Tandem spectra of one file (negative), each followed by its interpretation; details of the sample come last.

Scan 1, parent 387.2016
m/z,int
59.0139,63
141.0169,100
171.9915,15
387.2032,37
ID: Ion formula probably C19H31O8-. This scan alone may not settle the call. Much of the strong signal is not assigned to this ion. The spectrum may be mixed. It comes off at 19.7 min. CE 30.

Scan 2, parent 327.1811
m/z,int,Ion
53.9355,37,
59.0138,100,C2H3O2-
140.0461,34,
ID: Ion formula probably C17H27O6-. Confidence 0.72. The spectrum may be mixed. It comes off at 19.7 min. CE 30.

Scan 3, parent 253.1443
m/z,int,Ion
142.8161,24,
171.1016,37,
209.1554,100,C13H21O2- loss of CO2
ID: Likely formula C14H22O4 ([M-H]-, ion C14H21O4-). Confidence 0.81. The spectrum may be mixed. It comes off at 19.7 min. CE 30.
Chance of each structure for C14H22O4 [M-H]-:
  C=C1C(=O)OC(CCCCCCCC)C1C(=O)O (0.26)
  4-methyl-2-octyl-5-oxo-2H-furan-3-carboxylic acid, CCCCCCCCC1OC(=O)C(C)=C1C(=O)O (0.04)
  something else (0.70)

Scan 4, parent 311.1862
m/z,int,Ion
115.0684,38,
223.2069,100,C15H27O- loss of C2O4
ID: Ion formula C17H27O5-; adduct and structure open. This scan alone may not settle the call. Confidence 0.90. The spectrum may be mixed. It comes off at 19.7 min. CE 30.

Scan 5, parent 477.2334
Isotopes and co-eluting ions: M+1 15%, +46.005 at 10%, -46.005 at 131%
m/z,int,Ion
59.0139,100,C2H3O2-
61.9883,27,
73.0295,27,C3H5O2-
99.0454,22,C5H7O2-
ID: Ion formula probably C22H37O11-. Confidence 0.79. It comes off at 19.7 min. CE 30.

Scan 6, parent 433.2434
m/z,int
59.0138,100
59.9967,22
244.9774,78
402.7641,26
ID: Ion formula probably C21H37O9-. Another ion of the same compound would help confirm this. Much of the strong signal is not assigned to this ion. The spectrum may be mixed. It comes off at 19.7 min. CE 30.

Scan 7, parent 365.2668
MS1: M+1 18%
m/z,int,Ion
59.0139,11,C2H3O2-
237.7926,7,
283.2643,100,C18H35O2- loss of C2H3NaO2
365.2682,18,C20H38NaO4- precursor
ID: Ion formula probably C20H38NaO4-. Another ion of the same compound would help confirm this. Confidence 0.80. It comes off at 19.7 min. CE 30.

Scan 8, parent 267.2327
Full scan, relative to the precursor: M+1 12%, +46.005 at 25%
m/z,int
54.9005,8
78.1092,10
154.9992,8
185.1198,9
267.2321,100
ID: Ion formula probably C17H31O2-. Another ion of the same compound would help confirm this. It comes off at 19.7 min. CE 30.

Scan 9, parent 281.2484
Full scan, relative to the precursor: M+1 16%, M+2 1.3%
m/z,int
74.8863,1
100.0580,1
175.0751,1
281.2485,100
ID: Ion formula probably C18H33O2-. This scan alone may not settle the call. It comes off at 19.7 min. CE 30.

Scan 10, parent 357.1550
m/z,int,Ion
59.0138,100,C2H3O2-
87.0086,38,C3H3O3-
127.0413,40,
217.1221,34,
225.7664,42,
ID: Ion formula probably C17H25O8-. Confidence 0.72. The spectrum may be mixed. It comes off at 19.7 min. CE 30.

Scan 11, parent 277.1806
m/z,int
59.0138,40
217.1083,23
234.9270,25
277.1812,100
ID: Ion formula probably C17H25O3-. The spectrum may be mixed. It comes off at 19.7 min. CE 30.

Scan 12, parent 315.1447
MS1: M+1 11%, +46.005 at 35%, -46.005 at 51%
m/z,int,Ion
59.0138,100,C2H3O2-
87.0088,38,C3H3O3-
297.2068,23,
315.1435,46,C15H23O7- precursor
ID: Ion formula C15H23O7-; adduct and structure open. This scan alone may not settle the call. Confidence 0.93. It comes off at 19.7 min. CE 30.

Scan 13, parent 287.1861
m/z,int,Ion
59.0138,100,C2H3O2-
185.9635,4,
203.9730,11,
227.9733,17,
228.9811,4,
ID: Ion formula probably C15H27O5-. Another ion of the same compound would help confirm this. Confidence 0.61. The spectrum may be mixed. It comes off at 19.7 min. CE 30.

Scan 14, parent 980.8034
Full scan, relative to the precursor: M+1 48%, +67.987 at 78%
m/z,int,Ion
120.0599,28,
267.2332,100,C17H31O2-
279.2336,35,C18H31O2-
281.2492,72,C18H33O2-
372.7049,27,
482.2498,26,
565.5798,24,
980.8042,99,C58H111NO8P- precursor
ID: Likely formula C58H112NO8P ([M-H]-, ion C58H111NO8P-). This scan alone may not settle the call. Confidence 0.75. It comes off at 19.7 min. CE 30.
Chance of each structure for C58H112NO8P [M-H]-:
  CCCCCCCCC=CCCCCCCCC(=O)OC(COC=CCCCCCCCCCCCCC(C)C)COP(=O)(O)OCCNC(=O)CCCCCCCCCCCCCCCCC (0.12)
  something else (0.88)

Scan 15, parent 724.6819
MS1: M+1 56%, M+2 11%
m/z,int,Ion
100.9335,13,
109.0521,8,
325.2005,9,
352.0287,8,
420.4203,24,C28H54NO-
452.4088,9,
550.0295,9,
664.6606,100,C43H86NO3- loss of C2H4O2
665.6591,16,
724.6780,61,C45H90NO5- precursor
ID: A weak lead: Cer 43:0;O2, C43H87NO3, [M+CH3COO]-. Confidence 0.63. It comes off at 19.7 min. CE 30.

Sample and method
Organism: Caenorhabditis elegans
Mass spectrometer: Thermo Orbitrap ID-X Tribrid
Medium: NGM plates with OP50, 51 mM NaCl
Genotype: osm-8(dr170) mutant
Material: whole worms (day 1 adults)
Time: day 1 adult
Method: negative mode lipidomics, C18
Sample: sample source: C.Elegans tissue
Project: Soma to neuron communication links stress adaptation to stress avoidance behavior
